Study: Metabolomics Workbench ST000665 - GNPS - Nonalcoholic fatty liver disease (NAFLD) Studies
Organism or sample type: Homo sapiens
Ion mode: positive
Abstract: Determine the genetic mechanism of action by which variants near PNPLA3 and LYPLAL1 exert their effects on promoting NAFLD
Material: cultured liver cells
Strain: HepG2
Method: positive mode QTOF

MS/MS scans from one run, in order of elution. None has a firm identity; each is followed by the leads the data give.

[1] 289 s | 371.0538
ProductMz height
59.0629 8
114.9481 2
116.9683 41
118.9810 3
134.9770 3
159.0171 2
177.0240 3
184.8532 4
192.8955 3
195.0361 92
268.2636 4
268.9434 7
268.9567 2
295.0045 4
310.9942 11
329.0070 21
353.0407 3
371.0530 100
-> Likely metal adduct ion. Estimated probability 0.78.

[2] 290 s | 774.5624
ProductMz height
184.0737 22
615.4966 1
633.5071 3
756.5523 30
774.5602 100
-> Probably PC 34:2;O, C42H80NO9P, as [M+H]+. Estimated probability 0.74.
Fragment ions: 184.0737 = C5H15NO4P+ | 615.4966 = C39H67O5+ | 756.5523 = C42H79NO8P+ | 774.5602 = precursor

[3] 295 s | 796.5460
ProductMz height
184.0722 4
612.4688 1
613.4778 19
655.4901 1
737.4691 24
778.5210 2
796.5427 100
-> Tentatively the lipid PC 34:2;O (C42H80NO9P, [M+Na]+). A better scan would help confirm this. Estimated probability 0.55.
Fragment ions: 737.4691 = C39H71NaO9P+ | 796.5427 = precursor

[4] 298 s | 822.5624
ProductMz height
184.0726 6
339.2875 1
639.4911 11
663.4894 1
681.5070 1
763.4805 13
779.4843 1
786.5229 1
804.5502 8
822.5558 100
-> Tentative composition C44H82NNaO9P+. Estimated probability 0.53.
Fragment ions: 804.5502 = C44H80NNaO8P+ | 822.5558 = precursor

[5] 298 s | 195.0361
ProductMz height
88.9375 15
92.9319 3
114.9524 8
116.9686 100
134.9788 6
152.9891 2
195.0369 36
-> Likely inorganic or metal-containing ion. Estimated probability 0.80.

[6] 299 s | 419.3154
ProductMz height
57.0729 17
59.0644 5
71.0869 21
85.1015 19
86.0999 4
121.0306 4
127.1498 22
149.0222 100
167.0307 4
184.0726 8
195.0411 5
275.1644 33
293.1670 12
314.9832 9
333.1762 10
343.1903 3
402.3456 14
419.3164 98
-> Small ions: 85.1015 C6H13+, 71.0869 C5H11+.

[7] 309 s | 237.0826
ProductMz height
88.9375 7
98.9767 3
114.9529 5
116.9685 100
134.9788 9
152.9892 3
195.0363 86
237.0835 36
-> Reads as calcium adduct ion (CaC8H21O3S+). Estimated probability 0.93.

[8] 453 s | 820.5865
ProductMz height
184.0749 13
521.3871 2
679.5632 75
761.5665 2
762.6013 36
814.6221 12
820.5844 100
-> Tentative composition C47H83NO8P+.

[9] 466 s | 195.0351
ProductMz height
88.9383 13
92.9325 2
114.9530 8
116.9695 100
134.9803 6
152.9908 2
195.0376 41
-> Likely inorganic or metal-containing ion. Estimated probability 0.80.

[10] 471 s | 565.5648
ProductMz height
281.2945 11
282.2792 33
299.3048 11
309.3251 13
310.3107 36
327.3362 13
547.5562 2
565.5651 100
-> [M+H]+ of C36H72N2O2; probably N-[2-(hexadecanoylamino)ethyl]octadecanamide, CCCCCCCCCCCCCCCCCC(=O)NCCNC(=O)CCCCCCCCCCCCCCC or a near isomer. Class: Fatty Acyls. Estimated probability 0.73.
Fragment ions: 281.2945 = C18H37N2+ | 282.2792 = C18H36NO+ | 299.3048 = C18H39N2O+ | 309.3251 = C20H41N2+ | 310.3107 = C20H40NO+ | 327.3362 = C20H43N2O+ | 547.5562 = C36H71N2O+ | 565.5651 = precursor
Candidates for C36H72N2O2 [M+H]+, with the chance of each: N-[2-(hexadecanoylamino)ethyl]octadecanamide, CCCCCCCCCCCCCCCCCC(=O)NCCNC(=O)CCCCCCCCCCCCCCC (0.73) | none of these (0.27)

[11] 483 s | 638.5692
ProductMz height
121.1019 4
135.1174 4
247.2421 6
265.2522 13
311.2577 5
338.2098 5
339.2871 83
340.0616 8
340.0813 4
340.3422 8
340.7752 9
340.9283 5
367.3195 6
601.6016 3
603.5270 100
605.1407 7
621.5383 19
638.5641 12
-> The ion is C39H76NO5+.

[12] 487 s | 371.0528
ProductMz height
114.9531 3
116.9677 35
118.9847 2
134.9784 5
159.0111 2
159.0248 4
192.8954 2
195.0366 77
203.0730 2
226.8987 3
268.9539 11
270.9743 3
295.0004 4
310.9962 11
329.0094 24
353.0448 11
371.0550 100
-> Likely metal adduct ion. Estimated probability 0.78.

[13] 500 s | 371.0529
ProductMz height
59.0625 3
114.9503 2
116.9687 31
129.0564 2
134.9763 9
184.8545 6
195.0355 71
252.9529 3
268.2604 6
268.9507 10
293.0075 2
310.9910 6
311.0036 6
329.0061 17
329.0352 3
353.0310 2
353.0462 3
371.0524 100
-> Likely metal adduct ion. Estimated probability 0.78.

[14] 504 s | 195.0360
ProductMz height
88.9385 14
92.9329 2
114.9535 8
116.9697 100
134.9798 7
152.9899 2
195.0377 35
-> Likely inorganic or metal-containing ion. Estimated probability 0.80.

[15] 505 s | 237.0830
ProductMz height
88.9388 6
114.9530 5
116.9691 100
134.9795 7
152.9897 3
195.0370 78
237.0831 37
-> Reads as calcium adduct ion (CaC8H21O3S+). Estimated probability 0.93.

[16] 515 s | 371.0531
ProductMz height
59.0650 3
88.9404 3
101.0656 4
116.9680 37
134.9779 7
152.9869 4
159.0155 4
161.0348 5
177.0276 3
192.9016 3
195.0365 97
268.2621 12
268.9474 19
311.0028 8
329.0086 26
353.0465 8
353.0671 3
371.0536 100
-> Likely metal adduct ion. Estimated probability 0.78.

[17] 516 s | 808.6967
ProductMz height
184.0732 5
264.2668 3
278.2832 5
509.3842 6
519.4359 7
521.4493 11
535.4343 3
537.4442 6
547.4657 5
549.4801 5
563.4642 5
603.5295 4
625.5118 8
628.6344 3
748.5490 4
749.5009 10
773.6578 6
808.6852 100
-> Precursor loses C6H12O6 to 628.6344.

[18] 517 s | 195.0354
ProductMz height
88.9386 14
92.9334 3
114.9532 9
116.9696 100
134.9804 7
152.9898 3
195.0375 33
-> Likely inorganic or metal-containing ion. Estimated probability 0.80.

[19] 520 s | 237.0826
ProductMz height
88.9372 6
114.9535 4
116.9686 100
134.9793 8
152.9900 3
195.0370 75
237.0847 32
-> Reads as calcium adduct ion (CaC8H21O3S+). Estimated probability 0.93.

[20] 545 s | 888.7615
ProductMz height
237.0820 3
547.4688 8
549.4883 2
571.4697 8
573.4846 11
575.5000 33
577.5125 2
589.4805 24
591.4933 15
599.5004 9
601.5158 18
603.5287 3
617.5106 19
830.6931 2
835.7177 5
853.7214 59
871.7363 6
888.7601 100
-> The ion is C55H102NO7+. Estimated probability 0.99.
Fragment ions: 547.4688 = C35H63O4+ | 571.4697 = C37H63O4+ | 573.4846 = C37H65O4+ | 575.5000 = C37H67O4+ | 589.4805 = C37H65O5+ | 599.5004 = C39H67O4+ | 601.5158 = C39H69O4+ | 617.5106 = C39H69O5+ | 830.6931 = C51H92NO7+ | 835.7177 = C55H95O5+ | 871.7363 = C55H99O7+ | 888.7601 = precursor

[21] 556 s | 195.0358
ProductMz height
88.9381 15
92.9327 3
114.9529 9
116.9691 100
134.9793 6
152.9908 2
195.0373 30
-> Likely inorganic or metal-containing ion. Estimated probability 0.80.

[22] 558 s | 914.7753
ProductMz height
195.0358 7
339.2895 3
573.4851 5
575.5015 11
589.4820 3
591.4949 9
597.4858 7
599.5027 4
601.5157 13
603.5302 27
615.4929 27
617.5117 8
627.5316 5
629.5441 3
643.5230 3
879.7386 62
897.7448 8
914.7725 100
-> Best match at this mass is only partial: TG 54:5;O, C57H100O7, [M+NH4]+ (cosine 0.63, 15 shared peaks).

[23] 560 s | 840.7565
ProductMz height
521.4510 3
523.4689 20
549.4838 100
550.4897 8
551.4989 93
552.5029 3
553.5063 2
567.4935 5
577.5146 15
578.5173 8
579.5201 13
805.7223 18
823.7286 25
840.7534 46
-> Tentative composition C51H100NO7+. What was isolated is the M+2 isotope of that ion.

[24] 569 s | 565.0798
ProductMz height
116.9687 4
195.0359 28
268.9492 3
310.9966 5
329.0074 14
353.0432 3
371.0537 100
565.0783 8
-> Candidate ion formulas, none certain: C27H22N2O8PS+ 0.13.

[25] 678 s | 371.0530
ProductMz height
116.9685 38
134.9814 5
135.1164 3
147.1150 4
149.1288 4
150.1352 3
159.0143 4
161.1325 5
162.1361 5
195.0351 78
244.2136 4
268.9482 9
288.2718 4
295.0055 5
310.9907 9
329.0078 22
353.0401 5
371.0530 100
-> Likely metal adduct ion. Estimated probability 0.78.
